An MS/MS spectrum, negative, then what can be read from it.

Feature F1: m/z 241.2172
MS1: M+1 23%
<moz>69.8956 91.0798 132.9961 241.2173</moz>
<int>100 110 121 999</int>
Ion formula probably C15H29O2-. It comes off at 14.6 min. CE 35.

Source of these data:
Sample origin: Mus musculus
Mass spectrometer: Thermo Q Exactive Orbitrap
This injection: material: primary NK cells from spleen; treatment: IL-2 and IL-15 stimulation
Title: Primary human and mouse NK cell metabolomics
